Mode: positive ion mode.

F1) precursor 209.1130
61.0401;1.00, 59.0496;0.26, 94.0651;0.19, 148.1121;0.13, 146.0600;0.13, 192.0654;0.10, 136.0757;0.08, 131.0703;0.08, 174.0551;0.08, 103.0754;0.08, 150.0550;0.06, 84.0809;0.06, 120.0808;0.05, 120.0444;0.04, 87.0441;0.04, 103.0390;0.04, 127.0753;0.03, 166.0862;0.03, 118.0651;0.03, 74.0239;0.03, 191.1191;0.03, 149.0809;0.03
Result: Best ion formula, uncertain: C7H17N2O5+. This ion alone may not settle the call. It comes off at 0.6 min.

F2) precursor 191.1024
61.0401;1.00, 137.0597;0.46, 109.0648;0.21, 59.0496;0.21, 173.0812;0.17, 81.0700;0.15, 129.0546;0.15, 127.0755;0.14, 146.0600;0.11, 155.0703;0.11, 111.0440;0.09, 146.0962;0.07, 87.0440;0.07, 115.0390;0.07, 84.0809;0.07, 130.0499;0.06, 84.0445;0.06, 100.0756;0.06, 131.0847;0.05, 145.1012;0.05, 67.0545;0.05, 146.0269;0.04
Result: Best ion formula, uncertain: C7H15N2O4+. It comes off at 0.6 min.

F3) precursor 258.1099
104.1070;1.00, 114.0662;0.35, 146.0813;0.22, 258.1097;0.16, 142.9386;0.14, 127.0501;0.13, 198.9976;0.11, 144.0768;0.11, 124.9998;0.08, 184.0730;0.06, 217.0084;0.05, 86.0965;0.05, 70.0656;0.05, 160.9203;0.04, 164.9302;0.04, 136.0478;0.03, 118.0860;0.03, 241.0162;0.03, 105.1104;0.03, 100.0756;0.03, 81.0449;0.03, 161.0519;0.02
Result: Fragment formulas: 184.0730 C5H15NO4P+, 146.0813 C6H12NO3+, 124.9998 C2H6O4P+, 104.1070 C5H14NO+. Best ion formula, uncertain: C8H21NO6P+. It comes off at 0.2 min.

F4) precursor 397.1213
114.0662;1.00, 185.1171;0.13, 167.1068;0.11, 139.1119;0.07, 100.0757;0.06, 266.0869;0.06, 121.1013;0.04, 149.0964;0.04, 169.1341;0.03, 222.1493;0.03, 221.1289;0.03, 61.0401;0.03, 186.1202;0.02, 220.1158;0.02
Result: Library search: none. No formula scored well. By mass alone: 139.1119 C9H15O+, 100.0757 C5H10NO+. It comes off at 0.7 min.

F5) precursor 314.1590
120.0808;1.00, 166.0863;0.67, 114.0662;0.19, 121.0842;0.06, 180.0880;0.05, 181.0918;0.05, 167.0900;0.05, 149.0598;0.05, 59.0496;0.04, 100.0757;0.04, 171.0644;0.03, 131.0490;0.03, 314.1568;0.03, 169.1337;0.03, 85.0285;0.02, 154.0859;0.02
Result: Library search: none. Tentative formulas, best first: C15H24NO6+ 0.31. By mass alone: 120.0808 C8H10N+. It comes off at 0.5 min.

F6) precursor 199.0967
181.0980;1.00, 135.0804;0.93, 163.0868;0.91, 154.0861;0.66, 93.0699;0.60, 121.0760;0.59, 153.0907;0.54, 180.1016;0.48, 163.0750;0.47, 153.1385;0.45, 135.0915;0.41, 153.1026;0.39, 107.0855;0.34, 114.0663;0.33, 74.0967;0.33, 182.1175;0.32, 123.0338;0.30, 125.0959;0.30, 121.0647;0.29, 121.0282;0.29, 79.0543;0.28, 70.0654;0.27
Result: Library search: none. No formula scored well. Mass differences fit 2 H2O to 163.0750, CH2O2 to 153.0907, CH2O2 + H2O to 135.0804, C2H2O3 to 125.0959. By mass alone: 153.1026 C8H13N2O+, 135.0915 C8H11N2+, 121.0760 C7H9N2+, 107.0855 C8H11+, 93.0699 C7H9+, 79.0543 C6H7+, 70.0654 C4H8N+. It comes off at 0.7 min.

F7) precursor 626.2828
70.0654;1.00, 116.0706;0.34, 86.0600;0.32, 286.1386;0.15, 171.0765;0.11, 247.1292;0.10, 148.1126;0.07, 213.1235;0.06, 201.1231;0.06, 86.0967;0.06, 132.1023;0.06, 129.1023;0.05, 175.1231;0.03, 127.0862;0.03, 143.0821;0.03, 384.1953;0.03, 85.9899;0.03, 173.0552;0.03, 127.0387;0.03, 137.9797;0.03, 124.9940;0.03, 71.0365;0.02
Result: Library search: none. No formula scored well. By mass alone: 171.0765 C7H11N2O3+, 148.1126 C10H14N+, 132.1023 C6H14NO2+, 116.0706 C5H10NO2+, 86.0967 C5H12N+, 86.0600 C4H8NO+, 70.0654 C4H8N+. It comes off at 0.7 min.

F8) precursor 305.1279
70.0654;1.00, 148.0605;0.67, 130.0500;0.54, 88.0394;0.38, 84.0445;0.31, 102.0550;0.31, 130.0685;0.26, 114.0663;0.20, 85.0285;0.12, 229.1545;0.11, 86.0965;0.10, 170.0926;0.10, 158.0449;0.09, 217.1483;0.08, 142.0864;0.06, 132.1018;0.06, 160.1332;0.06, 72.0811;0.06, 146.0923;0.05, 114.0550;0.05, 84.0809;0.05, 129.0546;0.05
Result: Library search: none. Tentative formulas, best first: C11H21N4O4S+ 0.38. By mass alone: 142.0864 C7H12NO2+, 130.0500 C5H8NO3+, 102.0550 C4H8NO2+, 88.0394 C3H6NO2+, 86.0965 C5H12N+, 85.0285 C4H5O2+, 84.0445 C4H6NO+, 70.0654 C4H8N+. It comes off at 0.4 min.

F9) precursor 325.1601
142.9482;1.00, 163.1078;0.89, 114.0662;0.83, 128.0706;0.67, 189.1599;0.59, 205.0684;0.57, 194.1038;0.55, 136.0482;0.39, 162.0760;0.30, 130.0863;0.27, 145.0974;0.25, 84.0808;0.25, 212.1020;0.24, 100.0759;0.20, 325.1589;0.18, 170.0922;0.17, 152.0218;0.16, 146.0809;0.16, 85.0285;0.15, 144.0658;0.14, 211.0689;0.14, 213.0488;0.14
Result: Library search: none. No formula scored well. Mass differences fit C6H10O5 to 163.1078, C6H12O6 to 145.0974. By mass alone: 170.0922 C7H12N3O2+, 163.1078 C6H15N2O3+, 146.0809 C6H12NO3+, 145.0974 C6H13N2O2+, 130.0863 C6H12NO2+, 128.0706 C6H10NO2+, 100.0759 C5H10NO+, 84.0808 C5H10N+. It comes off at 0.3 min.

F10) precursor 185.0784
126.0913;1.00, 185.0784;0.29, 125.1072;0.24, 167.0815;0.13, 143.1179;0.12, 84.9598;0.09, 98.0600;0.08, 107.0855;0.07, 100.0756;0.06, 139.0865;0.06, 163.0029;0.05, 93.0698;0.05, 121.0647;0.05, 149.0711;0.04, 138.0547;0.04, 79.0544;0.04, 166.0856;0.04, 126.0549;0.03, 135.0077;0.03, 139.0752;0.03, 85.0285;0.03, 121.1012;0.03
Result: Ion formula C7H14NaO4+; adduct and structure open. This ion alone may not settle the call. Some main peaks are unassigned, so the spectrum may be mixed. It comes off at 1.0 min.

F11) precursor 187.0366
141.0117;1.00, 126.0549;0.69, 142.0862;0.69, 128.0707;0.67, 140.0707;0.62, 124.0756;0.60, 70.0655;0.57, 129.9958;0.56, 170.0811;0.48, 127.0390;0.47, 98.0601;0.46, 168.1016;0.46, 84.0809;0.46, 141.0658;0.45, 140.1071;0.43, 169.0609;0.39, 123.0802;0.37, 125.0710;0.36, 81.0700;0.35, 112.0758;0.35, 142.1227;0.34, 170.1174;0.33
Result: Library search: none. No formula scored well. By mass alone: 98.0601 C5H8NO+, 70.0655 C4H8N+. It comes off at 0.5 min.

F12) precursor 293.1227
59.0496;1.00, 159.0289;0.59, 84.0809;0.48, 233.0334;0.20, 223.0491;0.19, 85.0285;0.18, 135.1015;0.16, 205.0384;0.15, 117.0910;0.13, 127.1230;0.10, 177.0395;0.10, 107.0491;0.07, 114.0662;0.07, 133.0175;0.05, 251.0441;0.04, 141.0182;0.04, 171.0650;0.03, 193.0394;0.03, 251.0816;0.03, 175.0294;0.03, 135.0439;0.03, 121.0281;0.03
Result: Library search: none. No formula scored well. Mass differences fit C6H8O6 to 117.0910. By mass alone: 135.1015 C6H15O3+, 127.1230 C7H15N2+, 85.0285 C4H5O2+, 84.0809 C5H10N+, 59.0496 C3H7O+. It comes off at 0.6 min.

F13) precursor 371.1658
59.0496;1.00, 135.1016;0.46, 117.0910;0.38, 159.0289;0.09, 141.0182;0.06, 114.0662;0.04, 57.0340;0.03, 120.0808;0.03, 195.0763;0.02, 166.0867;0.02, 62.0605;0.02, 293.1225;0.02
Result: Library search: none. Tentative formulas, best first: C13H27N2O10+ 0.37. By mass alone: 135.1016 C6H15O3+, 59.0496 C3H7O+. It comes off at 0.5 min.

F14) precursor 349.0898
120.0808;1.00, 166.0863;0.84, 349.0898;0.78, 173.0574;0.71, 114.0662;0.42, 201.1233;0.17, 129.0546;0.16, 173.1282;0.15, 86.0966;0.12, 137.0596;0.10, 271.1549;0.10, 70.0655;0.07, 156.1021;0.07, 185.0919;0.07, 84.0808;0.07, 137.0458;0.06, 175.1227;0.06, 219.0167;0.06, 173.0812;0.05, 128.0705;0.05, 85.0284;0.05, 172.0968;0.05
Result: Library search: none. Tentative formulas, best first: C11H18N4O7P+ 0.17. Mass differences fit C6H8O6 to 173.0574. By mass alone: 156.1021 C8H14NO2+, 120.0808 C8H10N+, 86.0966 C5H12N+, 84.0808 C5H10N+, 70.0655 C4H8N+. It comes off at 0.5 min.

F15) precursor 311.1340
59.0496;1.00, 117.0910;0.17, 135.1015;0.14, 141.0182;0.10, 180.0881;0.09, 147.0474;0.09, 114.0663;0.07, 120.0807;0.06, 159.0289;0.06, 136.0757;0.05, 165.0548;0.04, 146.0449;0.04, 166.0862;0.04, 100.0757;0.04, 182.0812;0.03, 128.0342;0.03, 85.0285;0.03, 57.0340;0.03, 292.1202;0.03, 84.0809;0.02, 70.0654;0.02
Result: Best ion formula, uncertain: C12H23O9+. This ion alone may not settle the call. It comes off at 0.5 min.

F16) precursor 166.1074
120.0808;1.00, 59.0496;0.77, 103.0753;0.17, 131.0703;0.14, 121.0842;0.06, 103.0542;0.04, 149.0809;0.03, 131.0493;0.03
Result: Assigned ions: 131.0703 C6H11O3+, 103.0753 C5H11O2+, 59.0496 C3H7O+. Likely formula C6H12O4 ([M+NH4]+, ion C6H16NO4+). It comes off at 0.6 min.

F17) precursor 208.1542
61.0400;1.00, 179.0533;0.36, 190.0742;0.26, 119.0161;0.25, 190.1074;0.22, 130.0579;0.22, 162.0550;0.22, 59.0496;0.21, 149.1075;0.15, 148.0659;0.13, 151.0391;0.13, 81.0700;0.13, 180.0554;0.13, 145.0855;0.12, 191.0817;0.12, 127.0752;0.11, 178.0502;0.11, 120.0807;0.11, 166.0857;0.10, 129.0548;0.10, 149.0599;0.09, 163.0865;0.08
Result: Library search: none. No formula scored well. By mass alone: 149.1075 C9H13N2+, 59.0496 C3H7O+. It comes off at 1.0 min.

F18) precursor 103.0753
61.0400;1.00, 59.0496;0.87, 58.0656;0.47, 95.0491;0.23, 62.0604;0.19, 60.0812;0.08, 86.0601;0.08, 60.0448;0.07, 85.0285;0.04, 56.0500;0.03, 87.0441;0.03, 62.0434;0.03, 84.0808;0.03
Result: Likely formula C5H10O2 ([M+H]+, ion C5H11O2+). Some main peaks are unassigned, so the spectrum may be mixed. It comes off at 0.5 min.

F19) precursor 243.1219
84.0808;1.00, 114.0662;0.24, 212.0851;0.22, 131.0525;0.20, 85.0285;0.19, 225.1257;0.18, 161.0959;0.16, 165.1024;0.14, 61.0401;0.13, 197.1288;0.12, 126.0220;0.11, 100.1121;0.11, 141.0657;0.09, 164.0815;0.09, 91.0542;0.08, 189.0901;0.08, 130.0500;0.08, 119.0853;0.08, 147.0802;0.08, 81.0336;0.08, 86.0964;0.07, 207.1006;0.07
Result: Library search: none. No formula scored well. By mass alone: 165.1024 C9H13N2O+, 119.0853 C9H11+, 100.1121 C6H14N+, 91.0542 C7H7+, 86.0964 C5H12N+, 85.0285 C4H5O2+, 84.0808 C5H10N+, 81.0336 C5H5O+. It comes off at 0.9 min.

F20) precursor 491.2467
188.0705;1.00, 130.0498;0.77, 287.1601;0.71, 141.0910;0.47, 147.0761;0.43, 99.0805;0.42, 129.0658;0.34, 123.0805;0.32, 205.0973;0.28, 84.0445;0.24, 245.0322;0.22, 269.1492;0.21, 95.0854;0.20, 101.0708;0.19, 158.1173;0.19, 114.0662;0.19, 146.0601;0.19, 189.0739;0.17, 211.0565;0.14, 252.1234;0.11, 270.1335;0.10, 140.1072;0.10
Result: Peaks explained: 188.0705 C11H10NO2+, 130.0498 C5H8NO3+. Likely formula C24H34N4O7 ([M+H]+, ion C24H35N4O7+). It comes off at 0.9 min.

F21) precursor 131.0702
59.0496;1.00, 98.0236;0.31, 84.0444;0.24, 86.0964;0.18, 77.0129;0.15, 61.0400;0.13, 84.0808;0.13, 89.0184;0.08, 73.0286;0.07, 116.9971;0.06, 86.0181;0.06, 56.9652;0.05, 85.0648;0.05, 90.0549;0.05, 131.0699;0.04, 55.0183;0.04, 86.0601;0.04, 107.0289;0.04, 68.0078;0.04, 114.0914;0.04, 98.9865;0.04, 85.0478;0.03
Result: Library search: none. No formula scored well. By mass alone: 84.0444 C4H6NO+, 73.0286 C3H5O2+, 59.0496 C3H7O+. It comes off at 1.0 min.

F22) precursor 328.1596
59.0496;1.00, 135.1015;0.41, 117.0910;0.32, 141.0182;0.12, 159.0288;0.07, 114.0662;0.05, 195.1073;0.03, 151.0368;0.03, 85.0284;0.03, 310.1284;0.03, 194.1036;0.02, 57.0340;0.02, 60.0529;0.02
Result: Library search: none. Tentative formulas, best first: C12H26NO9+ 0.70. By mass alone: 135.1015 C6H15O3+, 59.0496 C3H7O+. It comes off at 0.5 min.

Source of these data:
Organism or sample type: Homo sapiens
Instrument: Q Exactive
Sample: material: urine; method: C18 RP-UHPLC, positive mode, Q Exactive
Study: IIN - Seed Urine Data
